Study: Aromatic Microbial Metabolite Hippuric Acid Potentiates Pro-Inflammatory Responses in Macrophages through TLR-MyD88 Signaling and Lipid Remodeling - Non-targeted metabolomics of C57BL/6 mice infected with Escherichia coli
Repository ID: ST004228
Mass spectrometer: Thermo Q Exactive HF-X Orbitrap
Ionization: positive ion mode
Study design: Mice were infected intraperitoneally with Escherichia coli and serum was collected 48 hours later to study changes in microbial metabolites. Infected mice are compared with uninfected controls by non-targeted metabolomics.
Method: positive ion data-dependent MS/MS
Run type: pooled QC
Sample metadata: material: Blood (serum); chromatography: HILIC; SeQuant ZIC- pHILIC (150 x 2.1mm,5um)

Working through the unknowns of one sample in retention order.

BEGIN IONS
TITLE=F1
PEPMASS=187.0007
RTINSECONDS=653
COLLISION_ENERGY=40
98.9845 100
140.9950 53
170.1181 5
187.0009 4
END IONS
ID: Likely 3-phosphoglyceric acid, O=C(O)C(O)COP(=O)(O)O (C3H7O7P, [M+H]+). Class: Organooxygen compounds. (p = 0.72).
Annotated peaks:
- 98.9845: H4O4P+
- 140.9950: C2H6O5P+
- 187.0009: C3H8O7P+ precursor
Structure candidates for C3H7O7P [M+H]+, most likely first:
- 3-phosphoglyceric acid, O=C(O)C(O)COP(=O)(O)O 0.72
- 2-phosphoglyceric acid, O=C(O)C(CO)OP(=O)(O)O 0.07
- other 0.21

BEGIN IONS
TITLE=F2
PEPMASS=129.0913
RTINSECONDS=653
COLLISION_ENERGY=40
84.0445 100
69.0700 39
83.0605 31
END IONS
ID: C7H13O2+; most likely C7H12O2 as [M+H]+. No structure assigned. The spectrum may be mixed.

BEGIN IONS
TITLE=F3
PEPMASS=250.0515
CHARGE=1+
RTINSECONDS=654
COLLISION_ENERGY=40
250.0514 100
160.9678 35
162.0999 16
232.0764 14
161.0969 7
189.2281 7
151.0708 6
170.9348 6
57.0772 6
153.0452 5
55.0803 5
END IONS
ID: The ion is C7H17KNO4S+. This ion alone may not settle the call.

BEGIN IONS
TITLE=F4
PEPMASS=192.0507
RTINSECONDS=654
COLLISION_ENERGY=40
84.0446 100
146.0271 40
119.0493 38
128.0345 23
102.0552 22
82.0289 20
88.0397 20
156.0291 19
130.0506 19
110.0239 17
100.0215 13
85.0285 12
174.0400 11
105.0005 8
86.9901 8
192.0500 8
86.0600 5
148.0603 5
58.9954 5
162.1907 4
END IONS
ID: Tentatively Carboxyglutamic acid, NC(CC(C(=O)O)C(=O)O)C(=O)O (C6H9NO6, [M+H]+). Class: Carboxylic acids and derivatives. (p = 0.51).
Annotated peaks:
- 82.0289: C4H4NO+
- 84.0446: C4H6NO+
- 85.0285: C4H5O2+
- 86.0600: C4H8NO+
- 88.0397: C3H6NO2+
- 102.0552: C4H8NO2+
- 110.0239: C5H4NO2+
- 128.0345: C5H6NO3+
- 130.0506: C5H8NO3+
- 148.0603: C5H10NO4+
- 156.0291: C6H6NO4+
- 174.0400: C6H8NO5+
- 192.0500: C6H10NO6+ precursor
Structure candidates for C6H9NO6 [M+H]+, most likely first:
- Carboxyglutamic acid, NC(CC(C(=O)O)C(=O)O)C(=O)O 0.51
- other 0.49

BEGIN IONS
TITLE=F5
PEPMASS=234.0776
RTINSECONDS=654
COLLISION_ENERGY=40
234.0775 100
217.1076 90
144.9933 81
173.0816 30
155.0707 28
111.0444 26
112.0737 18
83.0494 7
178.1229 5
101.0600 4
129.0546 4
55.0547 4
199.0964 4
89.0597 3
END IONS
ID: C7H17NNaO4S+; most likely C7H17NO4S as [M+Na]+. No structure assigned. The spectrum may be mixed.

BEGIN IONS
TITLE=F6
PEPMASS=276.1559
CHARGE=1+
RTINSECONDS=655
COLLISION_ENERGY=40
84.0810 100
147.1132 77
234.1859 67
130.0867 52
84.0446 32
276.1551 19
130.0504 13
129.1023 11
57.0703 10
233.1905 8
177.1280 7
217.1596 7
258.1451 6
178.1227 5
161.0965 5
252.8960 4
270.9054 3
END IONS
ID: [M+H]+ of C11H21N3O5; probably NC(CCCCNC(=O)CCC(N)C(=O)O)C(=O)O or a near isomer. Class: Carboxylic acids and derivatives. (p = 0.77).
Annotated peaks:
- 57.0703: C4H9+
- 84.0446: C4H6NO+
- 84.0810: C5H10N+
- 129.1023: C6H13N2O+
- 130.0504: C5H8NO3+
- 130.0867: C6H12NO2+
- 147.1132: C6H15N2O2+
- 258.1451: C11H20N3O4+
- 276.1551: C11H22N3O5+ precursor
Structure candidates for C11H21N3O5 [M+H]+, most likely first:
- gamma-Glutamyllysine, NCCCCC(NC(=O)CCC(N)C(=O)O)C(=O)O 0.30
- NC(CCCCNC(=O)CCC(N)C(=O)O)C(=O)O 0.18
- other 0.52

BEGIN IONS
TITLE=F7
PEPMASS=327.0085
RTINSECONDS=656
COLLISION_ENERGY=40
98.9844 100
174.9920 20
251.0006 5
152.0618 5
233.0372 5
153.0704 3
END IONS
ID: Ion formula probably C9H19Cl3O4P+. Class: Organic phosphoric acids and derivatives. (p = 0.88).
Structure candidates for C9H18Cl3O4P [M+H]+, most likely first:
- Tris(1-chloro-2-propyl)phosphate, CC(CCl)OP(=O)(OC(C)CCl)OC(C)CCl 0.30
- Tris(2-chloropropyl) phosphate, CC(Cl)COP(=O)(OCC(C)Cl)OCC(C)Cl 0.04
- other 0.66

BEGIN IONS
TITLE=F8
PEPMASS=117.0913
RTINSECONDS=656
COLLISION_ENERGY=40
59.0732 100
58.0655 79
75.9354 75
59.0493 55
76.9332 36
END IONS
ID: Ion formula probably C6H13O2+. May be an in-source fragment. Much of the strong signal is not assigned to this ion.

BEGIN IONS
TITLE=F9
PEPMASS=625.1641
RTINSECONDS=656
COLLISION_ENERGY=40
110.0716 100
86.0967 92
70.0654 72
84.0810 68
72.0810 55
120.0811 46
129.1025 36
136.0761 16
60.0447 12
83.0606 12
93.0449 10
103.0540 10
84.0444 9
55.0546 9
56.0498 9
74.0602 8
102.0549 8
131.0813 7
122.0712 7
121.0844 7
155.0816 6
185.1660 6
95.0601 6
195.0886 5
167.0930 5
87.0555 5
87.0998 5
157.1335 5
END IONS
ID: Low-mass fragments fit 167.0930 C7H11N4O+, 155.0816 C7H11N2O2+, 136.0761 C8H10NO+, 131.0813 C5H11N2O2+, 129.1025 C6H13N2O+, 122.0712 C6H8N3+, 120.0811 C8H10N+, 110.0716 C5H8N3+, 103.0540 C8H7+, 102.0549 C4H8NO2+, 95.0601 C5H7N2+, 93.0449 C5H5N2+, 87.0555 C3H7N2O+, 86.0967 C5H12N+, 84.0810 C5H10N+, 84.0444 C4H6NO+, 83.0606 C4H7N2+, 74.0602 C3H8NO+, 72.0810 C4H10N+, 70.0654 C4H8N+, 60.0447 C2H6NO+, 56.0498 C3H6N+, 55.0546 C4H7+. Formula candidates: C25H29N4O15+, score 0.11.

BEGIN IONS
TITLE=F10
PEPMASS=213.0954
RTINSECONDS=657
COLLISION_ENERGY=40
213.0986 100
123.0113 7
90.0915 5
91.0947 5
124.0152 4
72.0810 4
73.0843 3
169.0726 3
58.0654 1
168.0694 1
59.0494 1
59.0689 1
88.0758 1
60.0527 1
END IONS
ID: Low-mass fragments fit 90.0915 C4H12NO+, 88.0758 C4H10NO+, 59.0494 C3H7O+, 58.0654 C3H8N+. The spectrum may be mixed.

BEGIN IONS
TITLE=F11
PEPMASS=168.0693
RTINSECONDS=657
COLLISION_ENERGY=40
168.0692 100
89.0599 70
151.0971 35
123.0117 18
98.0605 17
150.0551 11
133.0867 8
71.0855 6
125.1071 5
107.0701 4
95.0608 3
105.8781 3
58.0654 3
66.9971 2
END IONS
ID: Ion formula probably C5H14NO3S+. The call may need more than this one scan. (p = 0.78) The spectrum may be mixed.
Annotated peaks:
- 71.0855: C5H11+
- 89.0599: C4H9O2+
- 98.0605: C5H8NO+
- 107.0701: C4H11O3+
- 123.0117: C3H7O3S+
- 168.0692: C5H14NO3S+ precursor
Structure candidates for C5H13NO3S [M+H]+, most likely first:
- 3-(dimethylamino)propane-1-sulfonic acid, CN(C)CCCS(=O)(=O)O 0.35
- 3-(ethylamino)propane-1-sulfonic acid, CCNCCCS(=O)(=O)O 0.03
- other 0.62

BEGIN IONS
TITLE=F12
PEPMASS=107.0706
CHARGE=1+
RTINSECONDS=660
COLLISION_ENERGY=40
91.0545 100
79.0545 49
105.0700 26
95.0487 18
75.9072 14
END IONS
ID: Ion formula probably C4H11O3+.

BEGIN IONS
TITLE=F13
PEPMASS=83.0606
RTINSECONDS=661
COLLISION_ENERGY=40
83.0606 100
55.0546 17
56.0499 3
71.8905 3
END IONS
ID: C4H7N2+; most likely C4H6N2 as [M+H]+. No structure assigned.

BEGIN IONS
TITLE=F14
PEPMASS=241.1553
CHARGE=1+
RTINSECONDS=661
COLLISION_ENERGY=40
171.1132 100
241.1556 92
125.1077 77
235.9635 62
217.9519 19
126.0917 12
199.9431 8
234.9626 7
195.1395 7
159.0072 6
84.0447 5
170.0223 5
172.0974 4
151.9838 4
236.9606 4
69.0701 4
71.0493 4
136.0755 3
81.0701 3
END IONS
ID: Ion formula probably C12H21N2O3+. (p = 0.64).
Annotated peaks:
- 84.0447: C4H6NO+
- 125.1077: C7H13N2+
- 126.0917: C7H12NO+
- 171.1132: C8H15N2O2+
- 172.0974: C8H14NO3+
- 241.1556: C12H21N2O3+ precursor

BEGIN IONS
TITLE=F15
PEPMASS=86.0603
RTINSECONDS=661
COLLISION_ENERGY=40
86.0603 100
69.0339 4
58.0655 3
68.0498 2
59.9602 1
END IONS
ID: C4H8NO+; most likely C4H7NO as [M+H]+. No structure assigned. A better scan would help confirm this. (p = 0.75).
Annotated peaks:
- 58.0655: C3H8N+
- 68.0498: C4H6N+
- 69.0339: C4H5O+
- 86.0603: C4H8NO+ precursor
Structure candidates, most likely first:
- Methacrylamide, C=C(C)C(N)=O as [M+H]+ 0.16
- gamma-Aminobutyric acid, NCCCC(=O)O as [M+H-H2O]+ 0.03
- crotonoamide, CC=CC(N)=O as [M+H]+ 0.03
- other 0.78
